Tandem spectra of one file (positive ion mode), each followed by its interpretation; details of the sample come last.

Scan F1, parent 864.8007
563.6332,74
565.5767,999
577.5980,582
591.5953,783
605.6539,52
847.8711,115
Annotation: Ion formula C54H106NO6+; adduct and structure open. A better scan would help confirm this. Elutes at 28.4 min.

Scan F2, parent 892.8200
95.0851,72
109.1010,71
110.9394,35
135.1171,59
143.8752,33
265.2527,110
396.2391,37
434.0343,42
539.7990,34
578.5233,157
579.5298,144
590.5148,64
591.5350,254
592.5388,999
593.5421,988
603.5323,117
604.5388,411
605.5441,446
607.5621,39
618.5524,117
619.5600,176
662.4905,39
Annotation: Ion formula C56H108NO6+; adduct and structure open. What was isolated is the M+2 isotope of that ion. Elutes at 28.4 min.

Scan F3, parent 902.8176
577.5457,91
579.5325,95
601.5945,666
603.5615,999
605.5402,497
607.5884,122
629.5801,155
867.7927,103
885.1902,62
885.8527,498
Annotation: Ion formula C57H108NO6+; adduct and structure open. A better scan would help confirm this. Elutes at 28.5 min.

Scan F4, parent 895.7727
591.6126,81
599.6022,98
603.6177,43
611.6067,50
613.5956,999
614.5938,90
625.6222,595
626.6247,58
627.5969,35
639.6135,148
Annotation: Ion formula C56H104NaO6+; adduct and structure open. A better scan would help confirm this. Elutes at 28.5 min.

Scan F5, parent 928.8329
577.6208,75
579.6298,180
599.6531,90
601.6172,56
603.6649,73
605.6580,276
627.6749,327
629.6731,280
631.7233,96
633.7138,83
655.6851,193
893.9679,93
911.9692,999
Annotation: Ion formula probably C59H110NO6+. A better scan would help confirm this. Elutes at 28.5 min.

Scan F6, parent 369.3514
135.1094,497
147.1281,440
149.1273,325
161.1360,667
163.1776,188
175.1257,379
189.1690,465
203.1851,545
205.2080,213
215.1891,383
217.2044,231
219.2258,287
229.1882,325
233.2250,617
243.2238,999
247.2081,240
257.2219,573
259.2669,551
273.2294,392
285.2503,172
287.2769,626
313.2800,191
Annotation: Ion formula C27H45+; adduct and structure open. A better scan would help confirm this. Much of the strong signal is not assigned to this ion. Elutes at 28.5 min.

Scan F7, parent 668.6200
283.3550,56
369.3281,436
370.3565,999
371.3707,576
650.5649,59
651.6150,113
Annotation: Ion formula probably C41H82NO5+. A better scan would help confirm this. Much of the strong signal is not assigned to this ion. Elutes at 28.5 min.

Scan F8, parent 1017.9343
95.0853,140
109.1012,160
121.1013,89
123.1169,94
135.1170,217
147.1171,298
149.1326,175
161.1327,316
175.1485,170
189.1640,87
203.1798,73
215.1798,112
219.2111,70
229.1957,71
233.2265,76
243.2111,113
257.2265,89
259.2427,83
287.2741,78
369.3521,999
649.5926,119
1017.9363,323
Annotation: Low-mass fragments fit 161.1327 C12H17+, 149.1326 C11H17+, 147.1171 C11H15+, 135.1170 C10H15+, 123.1169 C9H15+, 121.1013 C9H13+, 109.1012 C8H13+, 95.0853 C7H11+. Elutes at 28.6 min.

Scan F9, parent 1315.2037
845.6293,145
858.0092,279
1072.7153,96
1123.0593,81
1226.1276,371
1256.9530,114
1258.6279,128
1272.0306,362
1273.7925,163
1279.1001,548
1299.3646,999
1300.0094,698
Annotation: Ion formula probably C90H156NO4+. This ion alone may not settle the call. Much of the strong signal is not assigned to this ion. Elutes at 28.6 min.

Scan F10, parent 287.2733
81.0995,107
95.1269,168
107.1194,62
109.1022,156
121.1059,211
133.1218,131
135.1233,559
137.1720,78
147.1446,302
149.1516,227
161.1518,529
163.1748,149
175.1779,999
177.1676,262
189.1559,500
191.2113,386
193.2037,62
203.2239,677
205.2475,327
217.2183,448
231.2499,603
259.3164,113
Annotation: Ion formula C21H35+; adduct and structure open. A better scan would help confirm this. Much of the strong signal is not assigned to this ion. Elutes at 28.6 min.

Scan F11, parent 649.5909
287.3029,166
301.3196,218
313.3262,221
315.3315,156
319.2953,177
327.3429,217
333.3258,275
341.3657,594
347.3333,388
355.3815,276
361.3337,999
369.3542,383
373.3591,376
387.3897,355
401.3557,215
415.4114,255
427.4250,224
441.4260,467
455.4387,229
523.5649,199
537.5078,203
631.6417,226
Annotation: Ion formula probably C45H77O2+. A better scan would help confirm this. Elutes at 28.6 min.

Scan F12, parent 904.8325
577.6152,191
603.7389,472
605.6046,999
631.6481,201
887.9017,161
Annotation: Ion formula C57H110NO6+; adduct and structure open. A better scan would help confirm this. Elutes at 28.7 min.

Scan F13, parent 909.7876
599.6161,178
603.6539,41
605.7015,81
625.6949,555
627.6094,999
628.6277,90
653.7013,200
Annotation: Likely formula C57H106O6 ([M+Na]+, ion C57H106NaO6+). A better scan would help confirm this. Elutes at 28.7 min.

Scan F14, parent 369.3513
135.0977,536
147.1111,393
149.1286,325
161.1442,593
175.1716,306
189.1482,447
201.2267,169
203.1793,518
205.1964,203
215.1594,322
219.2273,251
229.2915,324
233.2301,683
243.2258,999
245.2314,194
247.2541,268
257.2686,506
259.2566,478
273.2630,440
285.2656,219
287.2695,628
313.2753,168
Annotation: Ion formula probably C27H45+. A better scan would help confirm this. Much of the strong signal is not assigned to this ion. Elutes at 28.8 min.

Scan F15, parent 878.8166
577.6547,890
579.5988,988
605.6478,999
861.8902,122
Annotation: Ion formula C55H108NO6+; adduct and structure open. Class: Glycerolipids. A better scan would help confirm this. Elutes at 28.9 min.

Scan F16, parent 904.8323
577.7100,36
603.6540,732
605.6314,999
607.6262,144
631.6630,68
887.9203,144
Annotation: Ion formula probably C57H110NO6+. A better scan would help confirm this. Elutes at 28.9 min.

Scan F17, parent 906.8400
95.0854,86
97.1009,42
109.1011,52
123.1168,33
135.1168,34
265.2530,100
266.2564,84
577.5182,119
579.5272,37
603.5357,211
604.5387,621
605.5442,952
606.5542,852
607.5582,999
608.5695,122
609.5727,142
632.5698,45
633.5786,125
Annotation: Ion formula probably C57H110NO6+. What was isolated is the M+2 isotope of that ion. Elutes at 28.9 min.

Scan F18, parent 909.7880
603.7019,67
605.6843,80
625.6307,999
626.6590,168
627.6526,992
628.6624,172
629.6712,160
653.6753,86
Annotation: Ion formula C57H106NaO6+; adduct and structure open. A better scan would help confirm this. Elutes at 28.9 min.

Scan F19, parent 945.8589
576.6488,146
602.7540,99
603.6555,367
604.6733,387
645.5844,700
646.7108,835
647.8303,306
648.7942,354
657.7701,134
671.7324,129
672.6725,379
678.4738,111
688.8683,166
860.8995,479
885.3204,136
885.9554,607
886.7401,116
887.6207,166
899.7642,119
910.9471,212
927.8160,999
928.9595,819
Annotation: Ion formula probably C59H113N2O6+. This ion alone may not settle the call. Elutes at 28.9 min.

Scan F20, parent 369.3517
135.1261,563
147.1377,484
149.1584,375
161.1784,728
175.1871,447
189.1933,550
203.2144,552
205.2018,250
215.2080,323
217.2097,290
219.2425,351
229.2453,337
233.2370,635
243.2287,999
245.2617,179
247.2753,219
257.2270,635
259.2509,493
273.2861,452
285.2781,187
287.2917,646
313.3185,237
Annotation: Ion formula C27H45+; adduct and structure open. A better scan would help confirm this. Much of the strong signal is not assigned to this ion. Elutes at 28.9 min.

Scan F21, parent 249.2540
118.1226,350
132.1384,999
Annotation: Low-mass fragments fit 132.1384 C7H18NO+, 118.1226 C6H16NO+. Elutes at 29.0 min.

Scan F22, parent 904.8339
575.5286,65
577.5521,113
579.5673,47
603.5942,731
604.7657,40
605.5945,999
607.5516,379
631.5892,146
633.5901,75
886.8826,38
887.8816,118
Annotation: Ion formula C57H110NO6+; adduct and structure open. A better scan would help confirm this. Elutes at 29.0 min.

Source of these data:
Source: Homo sapiens
Acquired on: LTQ Velos ETD
Method: LC-MS/MS lipidomics, positive mode
Material: blood plasma
Clinical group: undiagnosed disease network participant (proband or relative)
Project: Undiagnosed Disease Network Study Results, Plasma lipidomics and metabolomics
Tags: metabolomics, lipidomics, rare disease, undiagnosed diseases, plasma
